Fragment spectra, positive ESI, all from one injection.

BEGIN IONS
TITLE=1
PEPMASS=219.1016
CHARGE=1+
85.0292 11 C4H5O2+ loss of C9H10O
90.9767 100
131.0869 17
133.0648 80 C9H9O+ loss of C4H6O2
134.0693 11
143.0506 11
156.0457 16
159.0463 17
159.0825 17
160.0540 29
165.0505 11
172.9526 26
173.0960 58 C12H13O+ loss of CH2O2
175.0753 57 C11H11O2+ loss of C2H4O
178.0524 10
187.0390 22
187.0751 45 C12H11O2+ loss of CH4O
190.9649 10
201.0575 14
201.0909 77 C13H13O2+ loss of H2O
202.0975 13
219.1048 21
END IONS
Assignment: Likely formula C13H14O3 ([M+H]+, ion C13H15O3+). Estimated probability 0.80. Retention time: 207 s.

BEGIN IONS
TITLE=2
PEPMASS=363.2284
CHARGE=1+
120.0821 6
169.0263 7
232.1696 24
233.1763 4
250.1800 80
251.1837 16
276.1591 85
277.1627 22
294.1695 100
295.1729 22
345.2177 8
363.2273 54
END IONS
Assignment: Formula candidates: C20H31N2O4+ (60% of fragment height). Top candidate: [M+H]+ of C20H30N2O4. If C20H31N2O4+: main product ions: 345.2177 C20H29N2O3+, 294.1695 C16H24NO4+, 276.1591 C16H22NO3+, 250.1800 C15H24NO2+, 233.1763 C12H25O4+, 232.1696 C15H22NO+. Retention time: 210 s.

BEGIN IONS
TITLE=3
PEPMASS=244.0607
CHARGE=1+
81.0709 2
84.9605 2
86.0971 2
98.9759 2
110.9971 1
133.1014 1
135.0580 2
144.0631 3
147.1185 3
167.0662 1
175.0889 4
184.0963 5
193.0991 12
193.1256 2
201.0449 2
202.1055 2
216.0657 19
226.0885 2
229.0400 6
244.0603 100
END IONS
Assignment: Best ion formula, uncertain: C13H10NO4+. Retention time: 213 s.

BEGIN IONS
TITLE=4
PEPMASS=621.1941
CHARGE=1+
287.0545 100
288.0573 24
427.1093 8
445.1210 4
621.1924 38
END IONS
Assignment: Likely formula C31H34O12 ([M+Na]+, ion C31H34NaO12+). A better scan would help confirm this. Estimated probability 0.73. Retention time: 208 s.

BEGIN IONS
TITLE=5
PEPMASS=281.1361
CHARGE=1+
79.0550 5 C6H7+
81.0705 14 C6H9+
84.9604 13
89.0603 8 C4H9O2+ loss of C9H13NaO3
93.0706 11 C7H9+ loss of C6H13NaO5
95.0864 9 C7H11+ loss of C6H11NaO5
97.1020 7 C7H13+ loss of C6H9NaO5
123.0815 9 C8H11O+ loss of C5H11NaO4
151.0775 8
216.9521 9
234.9641 24
249.1096 62 C12H18NaO4+ loss of CH4O
250.1142 10
264.1628 10
281.1351 100 C13H22NaO5+ precursor
END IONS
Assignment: Likely formula C13H22O5 ([M+Na]+, ion C13H22NaO5+). Estimated probability 0.86. Retention time: 209 s.

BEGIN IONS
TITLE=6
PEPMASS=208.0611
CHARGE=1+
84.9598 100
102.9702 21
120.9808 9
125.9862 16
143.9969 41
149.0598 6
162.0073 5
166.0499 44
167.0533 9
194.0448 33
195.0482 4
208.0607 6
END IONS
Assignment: Likely calcium adduct ion: CaC4H14N3O4+. Estimated probability 0.65. Retention time: 211 s.

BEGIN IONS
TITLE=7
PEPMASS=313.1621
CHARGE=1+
84.9607 11
105.0699 75 C8H9+
138.0567 9
147.0444 20 C9H7O2+ loss of C5H19NaO4
148.0490 5
150.0933 20
192.9131 14
202.1098 5
220.9081 4
232.9315 14
248.9014 18
250.9417 5
255.1161 10
266.9117 18
271.1246 10
281.1359 21 C13H22NaO5+ loss of CH4O
286.1436 30
295.1515 47 C14H24NaO5+ loss of H2O
296.1595 9
297.1268 5
299.1017 18
313.1611 100 C14H26NaO6+ precursor
END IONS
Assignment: Likely formula C14H26O6 ([M+Na]+, ion C14H26NaO6+). A better scan would help confirm this. Estimated probability 0.75. Retention time: 207 s.

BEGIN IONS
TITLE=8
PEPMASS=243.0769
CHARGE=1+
197.0135 2
200.0595 2
215.0852 4
216.0662 6 C12H10NO3+ loss of HCN
228.0529 8 C12H8N2O3+•
229.0394 1
229.0584 1
243.0763 100 C13H11N2O3+ precursor
END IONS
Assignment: Best ion formula, uncertain: C13H11N2O3+. Estimated probability 0.58. Retention time: 210 s.

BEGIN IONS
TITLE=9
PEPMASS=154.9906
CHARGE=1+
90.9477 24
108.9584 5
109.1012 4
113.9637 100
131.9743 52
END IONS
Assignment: Likely inorganic or metal-containing ion. Estimated probability 0.80. Retention time: 214 s.

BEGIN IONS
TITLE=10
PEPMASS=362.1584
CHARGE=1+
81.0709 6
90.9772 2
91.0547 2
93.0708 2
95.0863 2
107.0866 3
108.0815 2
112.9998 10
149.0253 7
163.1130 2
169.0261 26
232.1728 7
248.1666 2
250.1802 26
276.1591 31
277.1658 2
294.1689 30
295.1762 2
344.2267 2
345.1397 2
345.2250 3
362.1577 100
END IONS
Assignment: Precursor loses C3H2O3 to 276.1591. Small ions: 108.0815 C7H10N+, 107.0866 C8H11+, 95.0863 C7H11+, 91.0547 C7H7+, 81.0709 C6H9+. Retention time: 208 s.

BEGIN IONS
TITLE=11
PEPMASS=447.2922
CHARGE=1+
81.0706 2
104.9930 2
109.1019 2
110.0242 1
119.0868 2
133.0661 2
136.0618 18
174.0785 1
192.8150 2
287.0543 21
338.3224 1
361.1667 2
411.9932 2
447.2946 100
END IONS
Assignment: Composition C21H44NaO8+; not identified further. This ion alone may not settle the call. Retention time: 212 s.

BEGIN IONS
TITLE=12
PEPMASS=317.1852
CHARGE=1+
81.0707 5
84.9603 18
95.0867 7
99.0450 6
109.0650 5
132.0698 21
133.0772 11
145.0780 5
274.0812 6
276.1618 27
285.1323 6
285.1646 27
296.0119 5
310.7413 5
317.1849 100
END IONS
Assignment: Best ion formula, uncertain: C18H25N2O3+. A better scan would help confirm this. Retention time: 207 s.

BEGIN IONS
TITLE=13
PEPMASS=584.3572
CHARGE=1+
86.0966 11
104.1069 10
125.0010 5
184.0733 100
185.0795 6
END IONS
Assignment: Small ions: 104.1069 C5H14NO+, 86.0966 C5H12N+. Retention time: 209 s.

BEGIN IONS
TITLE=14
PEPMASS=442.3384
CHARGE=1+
81.0704 5 C6H9+
115.0764 8
117.0910 100 C6H13O2+
118.0956 9
133.0650 14 C9H9O+
136.0634 8
175.1330 35 C9H19O3+
233.1778 8
425.3206 10
END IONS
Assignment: Likely PPG (7), CC(O)COC(C)COC(C)COC(C)COC(C)COC(C)COC(C)CO (C21H44O8, [M+NH4]+). Class: Organooxygen compounds. Estimated probability 0.72. Retention time: 210 s.
Possible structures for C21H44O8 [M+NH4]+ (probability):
- PPG (7), CC(O)COC(C)COC(C)COC(C)COC(C)COC(C)COC(C)CO (72%)
- CC(O)COCC(C)OCC(C)OCC(C)OCC(C)OCC(C)OCC(C)O (4%)
- none of these (24%)

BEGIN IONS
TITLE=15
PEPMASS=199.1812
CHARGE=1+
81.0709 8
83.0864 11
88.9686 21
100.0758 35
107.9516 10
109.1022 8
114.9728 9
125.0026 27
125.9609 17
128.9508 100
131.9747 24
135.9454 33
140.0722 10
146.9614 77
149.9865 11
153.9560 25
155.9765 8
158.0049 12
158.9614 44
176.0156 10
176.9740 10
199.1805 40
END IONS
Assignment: Best ion formula, uncertain: C11H23N2O+. This spectrum alone may not be enough to confirm it. Some main peaks are unassigned, so the spectrum may be mixed. Retention time: 214 s.

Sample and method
Sample origin: Zea mays with Bacillus subtilis
Acquired on: Q-Exactive
Preparation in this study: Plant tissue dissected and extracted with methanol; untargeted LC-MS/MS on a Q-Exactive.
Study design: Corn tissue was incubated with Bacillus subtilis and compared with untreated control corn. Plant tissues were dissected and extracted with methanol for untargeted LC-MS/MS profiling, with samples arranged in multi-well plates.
Extract: methanol
Treatment: Bacillus subtilis inoculation
Material: corn plant tissue
Dataset: Corn-Bacillus Interaction V
